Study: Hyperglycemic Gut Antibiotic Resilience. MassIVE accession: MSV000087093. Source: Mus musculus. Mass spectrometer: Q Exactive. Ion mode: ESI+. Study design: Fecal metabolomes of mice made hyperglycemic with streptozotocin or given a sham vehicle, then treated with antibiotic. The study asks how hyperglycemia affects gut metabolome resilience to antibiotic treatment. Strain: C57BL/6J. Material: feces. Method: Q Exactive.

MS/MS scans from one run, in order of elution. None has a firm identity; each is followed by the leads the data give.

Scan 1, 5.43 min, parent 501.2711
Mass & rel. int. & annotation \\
69.070 & 11 & C5H9+ \\
70.065 & 15 & C4H8N+ \\
80.050 & 16 & C5H6N+ \\
108.045 & 26 & C6H6NO+ \\
136.112 & 30 & C9H14N+ \\
164.107 & 100 & C10H14NO+ \\
192.102 & 60 & C11H14NO2+ \\
213.124 & 17 & C10H17N2O3+ \\
289.154 & 22 & C16H21N2O3+ \\
501.265 & 26 &  \\
Interpretation: Best ion formula, uncertain: C26H37N4O6+. Estimated probability 0.51.

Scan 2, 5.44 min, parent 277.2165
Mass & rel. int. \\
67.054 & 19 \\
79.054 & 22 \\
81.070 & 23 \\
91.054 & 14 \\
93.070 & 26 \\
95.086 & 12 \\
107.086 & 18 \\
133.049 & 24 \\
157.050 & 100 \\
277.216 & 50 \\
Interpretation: The ion is C18H29O2+.

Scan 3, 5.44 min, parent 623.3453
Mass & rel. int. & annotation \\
86.097 & 12 & C5H12N+ \\
285.160 & 17 & C17H21N2O2+ \\
299.139 & 45 & C17H19N2O3+ \\
301.156 & 12 & C17H21N2O3+ \\
335.199 & 11 & C21H25N3O+• \\
343.166 & 18 & C19H23N2O4+ \\
344.174 & 27 & C19H24N2O4+• \\
466.234 & 93 & C26H32N3O5+ \\
468.248 & 15 &  \\
591.317 & 100 & C33H43N4O6+ (CH4O lost) \\
Interpretation: Best ion formula, uncertain: C34H47N4O7+. Estimated probability 0.72.

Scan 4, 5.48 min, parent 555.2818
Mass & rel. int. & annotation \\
70.065 & 26 & C4H8N+ \\
116.071 & 43 & C5H10NO2+ \\
120.081 & 100 & C8H10N+ \\
134.060 & 23 & C8H8NO+ \\
154.086 & 61 & C8H12NO2+ \\
162.055 & 71 & C9H8NO2+ \\
231.113 & 96 & C13H15N2O2+ \\
237.160 & 22 & C13H21N2O2+ \\
265.155 & 37 & C14H21N2O3+ \\
293.149 & 50 & C15H21N2O4+ \\
Interpretation: Best ion formula, uncertain: C29H39N4O7+. Estimated probability 0.56.

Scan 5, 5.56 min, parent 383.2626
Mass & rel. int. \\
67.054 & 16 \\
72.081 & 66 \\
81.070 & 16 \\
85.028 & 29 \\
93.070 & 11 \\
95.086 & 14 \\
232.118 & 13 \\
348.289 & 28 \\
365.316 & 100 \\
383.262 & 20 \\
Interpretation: Small ions: 95.086 C7H11+, 93.070 C7H9+, 85.028 C4H5O2+, 81.070 C6H9+, 72.081 C4H10N+, 67.054 C5H7+. Formula: undetermined. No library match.

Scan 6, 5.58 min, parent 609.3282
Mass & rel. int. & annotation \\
108.081 & 35 & C7H10N+ \\
148.076 & 43 & C9H10NO+ \\
150.092 & 35 & C9H12NO+ \\
166.086 & 100 & C9H12NO2+ \\
168.102 & 52 & C9H14NO2+ \\
291.170 & 43 & C16H23N2O3+ \\
293.186 & 45 & C16H25N2O3+ \\
301.154 & 65 & C17H21N2O3+ \\
347.160 & 37 & C18H23N2O5+ \\
484.244 & 42 & C26H34N3O6+ \\
Interpretation: Ion C33H45N4O7+, likely [M+H]+ of C33H44N4O7; structure open. Class: Tetrapyrroles and derivatives. Estimated probability 0.86.

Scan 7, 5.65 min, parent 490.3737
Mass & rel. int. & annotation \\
69.070 & 8 & C5H9+ \\
70.065 & 9 & C4H8N+ \\
85.028 & 17 & C4H5O2+ \\
86.096 & 100 & C5H12N+ \\
116.071 & 23 & C5H10NO2+ \\
229.155 & 7 &  \\
234.149 & 18 & C14H20NO2+ \\
262.144 & 14 & C15H20NO3+ \\
375.227 & 3 &  \\
490.374 & 12 & precursor \\
Interpretation: Best ion formula, uncertain: C26H52NO7+. Another ion of the same compound would help confirm this. Estimated probability 0.76.

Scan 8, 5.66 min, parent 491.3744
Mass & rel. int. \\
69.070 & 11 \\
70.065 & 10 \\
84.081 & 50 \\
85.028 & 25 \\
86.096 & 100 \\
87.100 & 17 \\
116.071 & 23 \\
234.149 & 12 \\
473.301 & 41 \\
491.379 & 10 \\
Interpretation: Small ions: 116.071 C5H10NO2+, 86.096 C5H12N+, 85.028 C4H5O2+, 84.081 C5H10N+, 70.065 C4H8N+, 69.070 C5H9+. Formula: undetermined. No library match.

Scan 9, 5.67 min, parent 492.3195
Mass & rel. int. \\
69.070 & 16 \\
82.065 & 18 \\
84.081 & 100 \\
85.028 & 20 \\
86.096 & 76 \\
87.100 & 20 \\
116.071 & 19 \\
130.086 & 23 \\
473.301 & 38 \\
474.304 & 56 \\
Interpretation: Small ions: 130.086 C6H12NO2+, 116.071 C5H10NO2+, 86.096 C5H12N+, 85.028 C4H5O2+, 84.081 C5H10N+, 82.065 C5H8N+, 69.070 C5H9+. Formula: undetermined. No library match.

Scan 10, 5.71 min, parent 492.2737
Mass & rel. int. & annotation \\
58.065 & 37 & C3H8N+ \\
69.070 & 16 & C5H9+ \\
84.081 & 41 & C5H10N+ \\
85.028 & 20 & C4H5O2+ \\
86.097 & 60 & C5H12N+ \\
91.054 & 39 & C7H7+ \\
174.092 & 22 & C11H12NO+ \\
333.181 & 100 &  \\
473.302 & 16 &  \\
474.305 & 17 &  \\
Interpretation: Ion C25H43KNO6+, likely [M+K]+ of C25H43NO6; structure open. Another ion of the same compound would help confirm this. Estimated probability 0.70.

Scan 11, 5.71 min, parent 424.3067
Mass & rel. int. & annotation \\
81.070 & 19 & C6H9+ \\
93.070 & 19 & C7H9+ \\
143.086 & 17 & C11H11+ \\
145.101 & 17 & C11H13+ \\
152.071 & 27 & C8H10NO2+ \\
335.236 & 35 & C24H31O+ (H11NO4 lost) \\
353.247 & 100 & C24H33O2+ (H9NO3 lost) \\
371.257 & 100 & C24H35O3+ (2 H2O + NH3 lost) \\
389.268 & 16 & C24H37O4+ (H2O + NH3 lost) \\
424.310 & 31 & precursor \\
Interpretation: The ion is C24H42NO5+. Class: Steroids and steroid derivatives. This scan alone may not settle the call. Estimated probability 0.98.

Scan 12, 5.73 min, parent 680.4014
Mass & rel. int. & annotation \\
95.086 & 70 & C7H11+ \\
105.070 & 50 & C8H9+ \\
119.086 & 69 & C9H11+ \\
133.102 & 51 & C10H13+ \\
161.132 & 61 & C12H17+ \\
173.132 & 51 & C13H17+ \\
189.164 & 67 & C14H21+ \\
207.175 & 66 & C14H23O+ \\
451.320 & 100 & C30H43O3+ \\
469.332 & 61 & C30H45O4+ \\
Interpretation: Tentatively CC1(C(=O)O)CC(=O)C2(C)CCC3(C)C(=CCC4C5(C)CCC(OC6OC(C(=O)O)C(O)C(O)C6O)C(C)(CO)C5CCC43C)C2C1 or a related isomer (C36H54O11, [M+NH4]+). Estimated probability 0.50.

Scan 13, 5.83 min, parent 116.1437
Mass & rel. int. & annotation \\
70.065 & 10 &  \\
72.081 & 2 &  \\
74.096 & 53 & C4H12N+ (C3H6 lost) \\
116.143 & 100 & precursor \\
Interpretation: Ion C7H18N+, likely [M+H]+ of C7H17N; structure open. Class: Organonitrogen compounds. Estimated probability 0.89.
Candidates for C7H17N [M+H]+, with the chance of each: Butylisopropylamine, CCCCNC(C)C (0.17); methanidyl(dipropyl)azanium, [CH2-][NH+](CCC)CCC (0.03); not listed (0.80)

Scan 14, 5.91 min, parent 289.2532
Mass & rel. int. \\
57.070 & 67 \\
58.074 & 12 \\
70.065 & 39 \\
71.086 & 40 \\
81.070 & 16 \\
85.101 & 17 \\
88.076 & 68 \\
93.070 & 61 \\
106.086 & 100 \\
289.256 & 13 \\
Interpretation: Small ions: 93.070 C7H9+, 88.076 C4H10NO+, 85.101 C6H13+, 81.070 C6H9+, 71.086 C5H11+, 70.065 C4H8N+, 57.070 C4H9+. Formula: undetermined. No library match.

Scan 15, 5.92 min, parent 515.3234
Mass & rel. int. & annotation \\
86.096 & 18 & C5H12N+ \\
112.112 & 100 & C7H14N+ \\
116.071 & 19 & C5H10NO2+ \\
126.022 & 17 &  \\
146.097 & 51 & C10H12N+ \\
229.155 & 21 & C11H21N2O3+ \\
259.180 & 60 & C16H23N2O+ \\
287.175 & 68 & C17H23N2O2+ \\
400.258 & 12 & C23H34N3O3+ \\
462.266 & 15 &  \\
Interpretation: Ion C28H43N4O5+, likely [M+H]+ of C28H42N4O5; structure open. Estimated probability 0.84.
